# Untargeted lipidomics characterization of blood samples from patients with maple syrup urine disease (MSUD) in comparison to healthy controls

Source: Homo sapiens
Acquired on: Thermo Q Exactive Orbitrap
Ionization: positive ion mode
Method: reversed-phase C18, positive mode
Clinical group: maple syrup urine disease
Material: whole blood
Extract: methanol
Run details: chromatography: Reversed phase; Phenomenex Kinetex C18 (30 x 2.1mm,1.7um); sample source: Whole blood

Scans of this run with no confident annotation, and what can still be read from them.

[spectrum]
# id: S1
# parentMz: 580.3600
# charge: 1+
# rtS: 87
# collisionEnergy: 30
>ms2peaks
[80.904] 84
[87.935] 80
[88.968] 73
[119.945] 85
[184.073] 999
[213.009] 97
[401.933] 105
Ion C28H55NO9P+, likely [M+H]+ of C28H54NO9P; structure open. Likely class: Glycerophospholipids. This scan alone may not settle the call. Estimated probability 0.87.
Fragment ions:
184.073: C5H15NO4P+

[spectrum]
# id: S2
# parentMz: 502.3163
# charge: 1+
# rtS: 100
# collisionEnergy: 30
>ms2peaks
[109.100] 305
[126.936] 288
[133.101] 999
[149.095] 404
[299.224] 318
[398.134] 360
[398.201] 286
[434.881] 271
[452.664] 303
[M+NH4]+ of C29H40O6, probably CCCc1ccc(C2OC(C(O)CO)C3OC(c4ccc(CCC)cc4)OC(CCC)C3O2)cc1.

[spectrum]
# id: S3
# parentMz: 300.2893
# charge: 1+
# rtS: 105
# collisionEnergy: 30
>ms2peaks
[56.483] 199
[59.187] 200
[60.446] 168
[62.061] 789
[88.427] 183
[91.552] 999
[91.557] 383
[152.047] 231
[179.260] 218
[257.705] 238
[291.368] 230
Ion formula C18H38NO2+; adduct and structure open. This scan alone may not settle the call. Some main peaks are unassigned, so the spectrum may be mixed.

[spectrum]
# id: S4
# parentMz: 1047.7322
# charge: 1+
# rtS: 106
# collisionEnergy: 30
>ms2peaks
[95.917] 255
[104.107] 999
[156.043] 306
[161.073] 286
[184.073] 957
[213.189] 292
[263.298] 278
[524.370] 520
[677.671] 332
Probably LPC 18:0, C26H54NO7P, as [2M+H]+. This ion alone may not settle the call. Estimated probability 0.84.
Fragment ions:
184.073: C5H15NO4P+
156.043: C3H11NO4P+
104.107: C5H14NO+

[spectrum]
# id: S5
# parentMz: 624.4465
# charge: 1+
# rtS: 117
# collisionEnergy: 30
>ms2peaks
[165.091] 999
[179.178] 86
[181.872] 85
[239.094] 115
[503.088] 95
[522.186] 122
Ion C35H62NO8+, likely [M+NH4]+ of C35H58O8; structure open. Likely class: Prenol lipids. This scan alone may not settle the call. Estimated probability 0.93.
Possible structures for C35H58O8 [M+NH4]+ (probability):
Cc1c(C)c2c(c(C)c1OC1OC(C(=O)O)C(O)C(O)C1O)CCC(C)(CCCC(C)CCCC(C)CCCC(C)C)O2 (in silico), p=0.19
other, p=0.81
Fragment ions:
239.094: C15H13NO2+•
165.091: C10H13O2+

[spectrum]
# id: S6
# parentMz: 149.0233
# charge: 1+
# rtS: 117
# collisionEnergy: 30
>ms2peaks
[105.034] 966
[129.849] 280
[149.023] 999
Ion formula probably C8H5O3+. This scan alone may not settle the call. Estimated probability 0.75.
Fragment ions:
149.023: C8H5O3+ (precursor)
105.034: C7H5O+ (loss of CO2)

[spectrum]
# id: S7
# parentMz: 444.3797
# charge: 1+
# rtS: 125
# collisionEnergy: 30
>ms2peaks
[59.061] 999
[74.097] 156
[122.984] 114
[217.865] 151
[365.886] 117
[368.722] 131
Ranked ion formulas (unconfirmed): C24H50N3O4+ (score 0.15, explains 49%). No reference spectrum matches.

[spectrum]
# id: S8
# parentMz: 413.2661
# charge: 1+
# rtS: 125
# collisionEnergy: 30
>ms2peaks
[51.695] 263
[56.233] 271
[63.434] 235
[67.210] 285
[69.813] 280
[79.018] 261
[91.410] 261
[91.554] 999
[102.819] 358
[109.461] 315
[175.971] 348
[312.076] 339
Ion formula probably C24H38NaO4+. This scan alone may not settle the call. Some main peaks are unassigned, so the spectrum may be mixed.

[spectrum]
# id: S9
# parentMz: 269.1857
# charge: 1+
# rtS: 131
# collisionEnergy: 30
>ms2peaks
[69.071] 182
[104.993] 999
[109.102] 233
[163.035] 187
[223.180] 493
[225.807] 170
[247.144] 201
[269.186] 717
No confident formula. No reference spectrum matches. The spectrum may be mixed.

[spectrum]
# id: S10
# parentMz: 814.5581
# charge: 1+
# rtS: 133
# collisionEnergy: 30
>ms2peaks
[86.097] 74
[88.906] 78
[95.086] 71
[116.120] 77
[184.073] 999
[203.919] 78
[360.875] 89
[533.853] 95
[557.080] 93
Ion C44H81NO10P+, likely [M+H-H2O]+ of C44H82NO11P; structure open. Likely class: Glycerophospholipids. Estimated probability 0.80.
Possible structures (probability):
p-isopgf2-pc, CCCCCCCCCCCCCCCC(=O)OCC(COP(=O)([O-])OCC[N+](C)(C)C)OC(=O)CCCC=CCC1C(O)CC(O)C1C=CC(O)CCCCC as [M+H-H2O]+, p=0.17
CCCCCCCCCCCCCCC=COCC(COP(=O)([O-])OCC[N+](C)(C)C)OC(=O)CCCC=CCC1C(O)CC(=O)C1C=CC(O)CCCCC as [M+H]+, p=0.06
CCC=CCC(O)C=CC1C2CC(OO2)C1CC=CCCCC(=O)OC(COCCCCCCCCCCCCCCCC)COP(=O)([O-])OCC[N+](C)(C)C as [M+H]+, p=0.04
other, p=0.73
Fragment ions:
184.073: C5H15NO4P+
95.086: C7H11+
86.097: C5H12N+

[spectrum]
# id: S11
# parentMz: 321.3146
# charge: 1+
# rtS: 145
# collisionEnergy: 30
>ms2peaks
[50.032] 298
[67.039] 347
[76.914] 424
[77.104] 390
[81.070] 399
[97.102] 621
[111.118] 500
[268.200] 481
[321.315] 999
Ion formula probably C22H41O+. Possibly formed in the source.

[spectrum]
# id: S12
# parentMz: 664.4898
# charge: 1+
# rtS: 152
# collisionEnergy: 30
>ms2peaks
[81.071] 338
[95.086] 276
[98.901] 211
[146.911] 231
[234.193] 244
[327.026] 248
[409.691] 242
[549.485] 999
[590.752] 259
Ion formula probably C35H71NO8P+.

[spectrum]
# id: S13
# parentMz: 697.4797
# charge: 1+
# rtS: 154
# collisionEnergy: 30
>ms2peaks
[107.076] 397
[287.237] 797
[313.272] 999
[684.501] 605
Ion formula probably C39H70O8P+. This ion alone may not settle the call.

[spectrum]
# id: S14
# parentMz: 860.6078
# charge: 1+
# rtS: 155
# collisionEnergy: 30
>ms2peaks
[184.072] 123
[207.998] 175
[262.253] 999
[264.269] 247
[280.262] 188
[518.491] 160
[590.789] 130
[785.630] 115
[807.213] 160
Probably Hex2Cer 34:2;O2, C46H85NO13, as [M+H]+. Estimated probability 0.80.
Fragment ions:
264.269: C18H34N+
262.253: C18H32N+

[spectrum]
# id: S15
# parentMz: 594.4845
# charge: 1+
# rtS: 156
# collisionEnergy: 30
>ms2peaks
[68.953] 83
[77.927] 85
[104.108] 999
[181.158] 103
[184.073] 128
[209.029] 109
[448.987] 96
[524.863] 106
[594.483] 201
Probably LPC O-24:0, C32H68NO6P, as [M+H]+. Estimated probability 0.72.
Fragment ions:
594.483: C32H69NO6P+ (precursor)
184.073: C5H15NO4P+
104.108: C5H14NO+

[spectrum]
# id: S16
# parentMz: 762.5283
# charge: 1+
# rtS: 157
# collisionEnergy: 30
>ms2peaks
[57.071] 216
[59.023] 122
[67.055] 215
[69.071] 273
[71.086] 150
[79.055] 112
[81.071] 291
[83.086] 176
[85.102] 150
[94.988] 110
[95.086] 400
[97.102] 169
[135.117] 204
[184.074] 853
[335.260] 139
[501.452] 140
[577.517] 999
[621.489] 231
Ion formula C40H77NO10P+; adduct and structure open. Likely class: Glycerophospholipids. Estimated probability 0.99.
Fragment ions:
621.489: C34H70O7P+
501.452: C30H61O5+
335.260: C21H35O3+
184.074: C5H15NO4P+
135.117: C10H15+
97.102: C7H13+
95.086: C7H11+
85.102: C6H13+
83.086: C6H11+
81.071: C6H9+
79.055: C6H7+
71.086: C5H11+
69.071: C5H9+
67.055: C5H7+
57.071: C4H9+

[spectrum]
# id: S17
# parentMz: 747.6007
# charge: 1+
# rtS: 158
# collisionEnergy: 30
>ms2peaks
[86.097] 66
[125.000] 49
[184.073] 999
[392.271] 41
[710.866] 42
Ion formula probably C41H84N2O7P+. This scan alone may not settle the call. Estimated probability 0.79.
Fragment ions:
184.073: C5H15NO4P+
125.000: C2H6O4P+
86.097: C5H12N+

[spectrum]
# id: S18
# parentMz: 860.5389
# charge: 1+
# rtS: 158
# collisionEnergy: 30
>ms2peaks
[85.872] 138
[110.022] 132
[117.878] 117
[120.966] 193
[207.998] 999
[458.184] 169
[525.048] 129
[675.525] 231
Ion formula probably C46H80NNaO10P+. This ion alone may not settle the call. Estimated probability 0.86.
Fragment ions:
110.022: C3H5NNaO2+

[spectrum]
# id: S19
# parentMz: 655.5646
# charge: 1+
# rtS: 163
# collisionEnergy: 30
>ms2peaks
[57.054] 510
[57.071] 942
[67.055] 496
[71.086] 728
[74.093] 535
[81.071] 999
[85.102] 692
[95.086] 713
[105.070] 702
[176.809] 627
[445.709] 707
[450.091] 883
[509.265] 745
Ion formula probably C43H75O4+.
Fragment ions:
105.070: C8H9+
95.086: C7H11+
85.102: C6H13+
81.071: C6H9+
71.086: C5H11+
67.055: C5H7+
57.071: C4H9+

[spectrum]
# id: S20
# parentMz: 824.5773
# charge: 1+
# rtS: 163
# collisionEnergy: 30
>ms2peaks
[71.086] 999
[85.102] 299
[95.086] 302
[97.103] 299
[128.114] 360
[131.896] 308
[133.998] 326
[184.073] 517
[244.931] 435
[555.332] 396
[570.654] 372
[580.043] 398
Ion C46H83NO9P+, likely [M+H]+ of C46H82NO9P; structure open. This scan alone may not settle the call. Estimated probability 0.75.
Fragment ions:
555.332: C29H50NO7P+•
184.073: C5H15NO4P+
95.086: C7H11+
85.102: C6H13+
71.086: C5H11+

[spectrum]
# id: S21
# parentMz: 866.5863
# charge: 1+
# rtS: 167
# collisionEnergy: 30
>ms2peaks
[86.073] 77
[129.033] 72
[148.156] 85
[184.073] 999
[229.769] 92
Ion formula probably C48H85NO10P+. Estimated probability 0.64.
Fragment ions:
184.073: C5H15NO4P+

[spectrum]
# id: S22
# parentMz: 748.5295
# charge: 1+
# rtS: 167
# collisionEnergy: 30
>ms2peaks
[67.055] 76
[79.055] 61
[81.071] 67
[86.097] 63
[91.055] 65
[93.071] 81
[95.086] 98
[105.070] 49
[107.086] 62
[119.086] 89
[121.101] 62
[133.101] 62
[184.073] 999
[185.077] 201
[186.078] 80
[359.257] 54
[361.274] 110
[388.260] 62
Ion formula C43H75NO7P+; adduct and structure open. Likely class: Glycerophospholipids. This scan alone may not settle the call. Estimated probability 0.95.
Fragment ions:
361.274: C23H37O3+
184.073: C5H15NO4P+
133.101: C10H13+
121.101: C9H13+
119.086: C9H11+
107.086: C8H11+
105.070: C8H9+
95.086: C7H11+
93.071: C7H9+
91.055: C7H7+
86.097: C5H12N+
81.071: C6H9+
79.055: C6H7+
67.055: C5H7+

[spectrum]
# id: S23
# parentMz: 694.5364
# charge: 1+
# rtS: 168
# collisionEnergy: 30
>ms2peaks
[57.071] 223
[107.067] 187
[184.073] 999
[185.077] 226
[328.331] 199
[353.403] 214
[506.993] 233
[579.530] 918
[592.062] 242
Ion formula probably C37H77NO8P+.

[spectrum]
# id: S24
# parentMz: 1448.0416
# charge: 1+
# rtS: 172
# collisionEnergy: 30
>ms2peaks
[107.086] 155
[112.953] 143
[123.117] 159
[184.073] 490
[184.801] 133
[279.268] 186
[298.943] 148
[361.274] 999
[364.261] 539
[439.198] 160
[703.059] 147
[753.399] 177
Probably PE O-36:5, C41H74NO7P, as [2M+H]+. This ion alone may not settle the call. Estimated probability 0.88.
Fragment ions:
364.261: C18H39NO4P+
361.274: C23H37O3+
279.268: C19H35O+
184.073: C9H12O4+•
123.117: C9H15+
107.086: C8H11+

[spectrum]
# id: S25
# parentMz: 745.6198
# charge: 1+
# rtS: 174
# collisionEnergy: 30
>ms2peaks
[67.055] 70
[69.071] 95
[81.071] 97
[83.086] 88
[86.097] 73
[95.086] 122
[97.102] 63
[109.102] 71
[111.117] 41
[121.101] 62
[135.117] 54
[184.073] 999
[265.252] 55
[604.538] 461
Probably SM 37:1;O2, C42H85N2O6P, as [M+H]+. Estimated probability 0.74. The spectrum may be mixed.
Fragment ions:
184.073: C5H15NO4P+
135.117: C10H15+
121.101: C9H13+
111.117: C8H15+
109.102: C8H13+
97.102: C7H13+
95.086: C7H11+
86.097: C5H12N+
83.086: C6H11+
81.071: C6H9+
69.071: C5H9+
67.055: C5H7+
